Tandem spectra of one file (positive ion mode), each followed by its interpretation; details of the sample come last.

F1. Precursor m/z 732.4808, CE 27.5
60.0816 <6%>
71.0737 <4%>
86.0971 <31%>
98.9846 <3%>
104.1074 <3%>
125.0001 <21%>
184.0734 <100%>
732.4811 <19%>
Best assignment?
Formula candidates: C38H71NO10P+ (84% of fragment height). The first would be C38H70NO10P as [M+H]+. Under C38H71NO10P+: peaks explained: 184.0734 C5H15NO4P+, 125.0001 C2H6O4P+, 86.0971 C5H12N+, 60.0816 C3H10N+.

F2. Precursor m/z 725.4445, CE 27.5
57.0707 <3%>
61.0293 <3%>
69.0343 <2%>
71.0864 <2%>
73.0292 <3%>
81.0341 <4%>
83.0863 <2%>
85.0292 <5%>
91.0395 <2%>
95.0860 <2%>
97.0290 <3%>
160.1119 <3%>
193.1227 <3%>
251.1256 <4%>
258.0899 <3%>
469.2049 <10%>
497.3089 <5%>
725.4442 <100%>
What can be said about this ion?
Low-mass fragments fit 160.1119 C11H14N+, 97.0290 C5H5O2+, 95.0860 C7H11+, 91.0395 C3H7O3+, 81.0341 C5H5O+.

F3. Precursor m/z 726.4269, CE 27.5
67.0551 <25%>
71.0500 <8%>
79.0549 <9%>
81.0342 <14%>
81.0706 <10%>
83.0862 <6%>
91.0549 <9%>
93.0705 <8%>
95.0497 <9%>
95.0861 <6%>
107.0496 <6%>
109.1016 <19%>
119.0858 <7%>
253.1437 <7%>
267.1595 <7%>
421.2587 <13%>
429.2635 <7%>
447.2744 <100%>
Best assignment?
Low-mass fragments fit 119.0858 C9H11+, 109.1016 C8H13+, 107.0496 C7H7O+, 95.0861 C7H11+, 95.0497 C6H7O+, 93.0705 C7H9+, 91.0549 C7H7+, 83.0862 C6H11+, 81.0706 C6H9+.

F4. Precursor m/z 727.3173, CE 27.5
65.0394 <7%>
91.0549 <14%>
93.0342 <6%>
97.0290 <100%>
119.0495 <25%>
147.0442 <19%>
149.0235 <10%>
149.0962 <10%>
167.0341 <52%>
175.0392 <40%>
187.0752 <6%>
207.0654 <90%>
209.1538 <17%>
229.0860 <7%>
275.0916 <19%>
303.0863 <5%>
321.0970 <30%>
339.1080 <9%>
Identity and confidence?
Tentative composition C35H51O16+. Estimated probability 0.82.
Fragment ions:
- 65.0394 = C5H5+
- 91.0549 = C7H7+
- 93.0342 = C6H5O+
- 97.0290 = C5H5O2+
- 119.0495 = C8H7O+
- 147.0442 = C9H7O2+
- 149.0235 = C8H5O3+
- 149.0962 = C10H13O+
- 167.0341 = C8H7O4+
- 175.0392 = C10H7O3+
- 187.0752 = C12H11O2+
- 207.0654 = C11H11O4+
- 209.1538 = C13H21O2+
- 229.0860 = C14H13O3+
- 275.0916 = C15H15O5+
- 303.0863 = C16H15O6+
- 321.0970 = C16H17O7+
- 339.1080 = C16H19O8+

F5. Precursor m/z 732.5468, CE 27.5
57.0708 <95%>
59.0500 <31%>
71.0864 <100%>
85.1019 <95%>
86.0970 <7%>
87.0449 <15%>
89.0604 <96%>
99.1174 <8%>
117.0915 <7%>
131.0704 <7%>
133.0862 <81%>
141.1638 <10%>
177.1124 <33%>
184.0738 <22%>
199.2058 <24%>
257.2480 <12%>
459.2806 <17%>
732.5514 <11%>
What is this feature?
Ion C36H78NO13+, likely [M+NH4]+ of C36H74O13; structure open. Likely class: Organooxygen compounds. Estimated probability 0.90.
Structure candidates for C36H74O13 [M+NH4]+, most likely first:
- CCCCCCCCCCCCOCCOCCOCCOCCOCCOCCOCCOCCOCCOCCOCCOCCO: 0.46
- something else: 0.54
Fragment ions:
- 57.0708 = C4H9+
- 59.0500 = C3H7O+
- 71.0864 = C5H11+
- 85.1019 = C6H13+
- 87.0449 = C4H7O2+
- 89.0604 = C4H9O2+
- 99.1174 = C7H15+
- 117.0915 = C6H13O2+
- 131.0704 = C6H11O3+
- 133.0862 = C6H13O3+
- 141.1638 = C10H21+
- 177.1124 = C8H17O4+
- 184.0738 = C9H12O4+•
- 199.2058 = C13H27O+
- 257.2480 = C16H33O2+
- 459.2806 = C20H43O11+
- 732.5514 = precursor

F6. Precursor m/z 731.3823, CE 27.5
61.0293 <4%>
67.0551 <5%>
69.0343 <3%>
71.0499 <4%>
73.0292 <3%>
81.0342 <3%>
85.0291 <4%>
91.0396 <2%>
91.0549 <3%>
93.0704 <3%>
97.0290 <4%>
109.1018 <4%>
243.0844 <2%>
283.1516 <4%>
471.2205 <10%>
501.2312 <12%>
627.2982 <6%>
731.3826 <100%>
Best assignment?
Formula candidates: C40H59O10S+ (63% of fragment height); C34H60NaO15+ (63% of fragment height). The first would be C40H58O10S as [M+H]+. Under C40H59O10S+: peaks explained: 627.2982 C35H47O8S+, 501.2312 C28H37O6S+, 471.2205 C27H35O5S+, 283.1516 C19H23S+, 243.0844 C15H15OS+, 109.1018 C8H13+, 97.0290 C5H5O2+, 93.0704 C7H9+, 91.0549 C7H7+, 91.0396 C3H7O3+, 85.0291 C4H5O2+, 81.0342 C5H5O+, 73.0292 C3H5O2+, 71.0499 C4H7O+, 69.0343 C4H5O+, 67.0551 C5H7+, 61.0293 C2H5O2+.

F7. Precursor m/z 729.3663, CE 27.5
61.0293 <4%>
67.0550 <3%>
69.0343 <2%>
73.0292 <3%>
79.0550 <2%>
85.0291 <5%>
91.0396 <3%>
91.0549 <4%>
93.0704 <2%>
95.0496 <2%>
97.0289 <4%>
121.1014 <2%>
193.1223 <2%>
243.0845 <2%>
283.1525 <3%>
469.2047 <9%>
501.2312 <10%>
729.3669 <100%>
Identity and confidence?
Formula candidates: C34H58NaO15+ (77% of fragment height). Low-mass fragments fit 121.1014 C9H13+, 97.0289 C5H5O2+, 95.0496 C6H7O+, 93.0704 C7H9+, 91.0549 C7H7+, 91.0396 C3H7O3+, 85.0291 C4H5O2+.

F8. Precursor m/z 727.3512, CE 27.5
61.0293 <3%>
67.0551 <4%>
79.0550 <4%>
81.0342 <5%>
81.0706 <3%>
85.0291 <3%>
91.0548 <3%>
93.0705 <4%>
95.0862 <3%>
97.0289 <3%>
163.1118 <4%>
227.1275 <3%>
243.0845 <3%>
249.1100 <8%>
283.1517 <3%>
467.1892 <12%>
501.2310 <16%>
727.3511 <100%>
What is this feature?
Formula candidates: C34H56NaO15+ (73% of fragment height). Low-mass fragments fit 163.1118 C11H15O+, 97.0289 C5H5O2+, 95.0862 C7H11+, 93.0705 C7H9+, 91.0548 C7H7+, 85.0291 C4H5O2+.

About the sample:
Organism listed for the study: Coffea arabica
Mass spectrometer: Q Exactive
Dataset: Reference metabolome of Coffea arabica, several tissues, redundant spectra removed
